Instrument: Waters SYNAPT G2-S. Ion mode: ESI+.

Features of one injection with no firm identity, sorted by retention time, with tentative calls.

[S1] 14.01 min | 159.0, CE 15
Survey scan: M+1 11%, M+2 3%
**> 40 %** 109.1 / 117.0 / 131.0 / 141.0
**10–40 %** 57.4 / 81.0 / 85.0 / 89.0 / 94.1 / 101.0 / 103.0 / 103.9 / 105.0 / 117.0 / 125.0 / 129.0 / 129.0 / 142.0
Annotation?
Tentative composition C10H7O2+. This spectrum alone may not be enough to confirm it.

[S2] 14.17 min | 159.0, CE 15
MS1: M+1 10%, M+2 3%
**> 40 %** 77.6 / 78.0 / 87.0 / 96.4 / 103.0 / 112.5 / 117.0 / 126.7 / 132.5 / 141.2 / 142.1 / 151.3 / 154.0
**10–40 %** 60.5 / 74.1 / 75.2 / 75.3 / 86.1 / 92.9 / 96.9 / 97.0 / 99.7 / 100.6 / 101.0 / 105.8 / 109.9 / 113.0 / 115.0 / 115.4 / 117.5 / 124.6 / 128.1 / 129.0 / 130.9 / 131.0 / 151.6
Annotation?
Tentative composition C10H7O2+. This spectrum alone may not be enough to confirm it.

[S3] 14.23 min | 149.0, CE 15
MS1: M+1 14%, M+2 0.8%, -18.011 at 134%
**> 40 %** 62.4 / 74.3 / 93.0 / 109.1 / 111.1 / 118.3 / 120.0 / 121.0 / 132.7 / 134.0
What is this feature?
Tentative composition C8H5O3+. This spectrum alone may not be enough to confirm it.

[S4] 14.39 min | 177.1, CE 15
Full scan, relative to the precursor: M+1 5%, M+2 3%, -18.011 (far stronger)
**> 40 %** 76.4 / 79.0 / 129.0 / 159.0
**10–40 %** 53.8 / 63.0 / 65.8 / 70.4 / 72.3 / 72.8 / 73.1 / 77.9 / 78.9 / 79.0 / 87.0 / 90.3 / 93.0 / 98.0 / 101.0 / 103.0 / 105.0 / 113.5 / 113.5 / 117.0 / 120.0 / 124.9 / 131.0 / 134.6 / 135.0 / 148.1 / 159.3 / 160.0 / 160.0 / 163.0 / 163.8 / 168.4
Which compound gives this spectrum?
Tentative composition C10H9O3+. This spectrum alone may not be enough to confirm it.

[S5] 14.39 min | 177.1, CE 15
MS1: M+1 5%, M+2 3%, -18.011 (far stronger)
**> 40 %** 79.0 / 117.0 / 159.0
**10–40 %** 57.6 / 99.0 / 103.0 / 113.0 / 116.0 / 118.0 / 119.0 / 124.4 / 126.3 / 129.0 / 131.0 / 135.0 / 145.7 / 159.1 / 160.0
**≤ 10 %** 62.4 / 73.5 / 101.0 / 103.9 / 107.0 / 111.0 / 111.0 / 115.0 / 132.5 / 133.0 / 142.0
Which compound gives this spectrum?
Tentative composition C10H9O3+. This spectrum alone may not be enough to confirm it.

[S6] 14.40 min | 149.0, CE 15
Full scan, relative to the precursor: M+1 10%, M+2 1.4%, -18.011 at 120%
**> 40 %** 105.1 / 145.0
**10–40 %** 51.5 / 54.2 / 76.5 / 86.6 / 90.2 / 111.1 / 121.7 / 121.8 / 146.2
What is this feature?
Tentative composition C8H5O3+. This spectrum alone may not be enough to confirm it.

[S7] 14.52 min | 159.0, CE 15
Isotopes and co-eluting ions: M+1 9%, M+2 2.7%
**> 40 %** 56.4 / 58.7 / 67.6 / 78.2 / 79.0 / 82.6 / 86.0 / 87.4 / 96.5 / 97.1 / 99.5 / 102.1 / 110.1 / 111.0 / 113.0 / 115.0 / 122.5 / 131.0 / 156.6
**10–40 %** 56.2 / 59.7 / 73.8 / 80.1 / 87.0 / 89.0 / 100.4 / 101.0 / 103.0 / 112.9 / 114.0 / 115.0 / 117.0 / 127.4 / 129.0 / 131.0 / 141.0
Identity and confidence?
Tentative composition C10H7O2+. This spectrum alone may not be enough to confirm it.

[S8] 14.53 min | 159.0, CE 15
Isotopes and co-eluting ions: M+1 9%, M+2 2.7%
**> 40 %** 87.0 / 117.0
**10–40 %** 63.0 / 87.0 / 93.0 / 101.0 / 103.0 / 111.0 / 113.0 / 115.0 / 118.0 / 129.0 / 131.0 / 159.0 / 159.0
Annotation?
Tentative composition C10H7O2+. This spectrum alone may not be enough to confirm it.
